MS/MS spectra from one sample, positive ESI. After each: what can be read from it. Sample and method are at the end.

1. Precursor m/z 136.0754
other peaks (<20%)	80.049 [C5H6N+ (loss of C3H4O)]	96.044 [C5H6NO+ (loss of C3H4)]	126.055	108.081 [C7H10N+ (loss of CO)]	93.057 [C6H7N+•]	91.054 [C7H7+ (loss of CH3NO)]	119.035	108.044 [C6H6NO+ (loss of C2H4)]	121.088
main peaks (>20%)	136.075 [precursor]
Interpretation: Composition C8H10NO+; not identified further. This scan alone may not settle the call. Confidence 0.98. Observed at 25 s.

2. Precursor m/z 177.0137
main peaks (>20%)	133.024 [C3H5N2O4+ (loss of CO2)]	177.014 [precursor]	132.021
Interpretation: Best ion formula, uncertain: C4H5N2O6+. Confidence 0.51. Observed at 19 s.

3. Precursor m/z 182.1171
other peaks (<20%)	83.049 [C5H7O+ (loss of C5H9NO)]	87.044 [C4H7O2+ (loss of C6H9N)]	123.044 [C7H7O2+ (loss of C3H9N)]	165.054	122.060 [C7H8NO+ (loss of C3H8O)]
main peaks (>20%)	164.070	111.044 [C6H7O2+ (loss of C4H9N)]	136.075 [C8H10NO+ (loss of C2H6O)]	96.044 [C5H6NO+ (loss of C5H10O)]	182.116 [precursor]
Interpretation: C10H16NO2+; most likely C10H15NO2 as [M+H]+. No structure assigned. Confidence 0.97. Observed at 26 s.

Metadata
MS platform: Q Exactive
Preparation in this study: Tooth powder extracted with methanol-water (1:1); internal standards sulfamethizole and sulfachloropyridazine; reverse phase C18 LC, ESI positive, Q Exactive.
Run details: extract: methanol-water (1:1); material: coffee stain extract; run type: standard; method: C18 reverse phase, ESI positive, Q Exactive
Study: phase2 1000 teeth
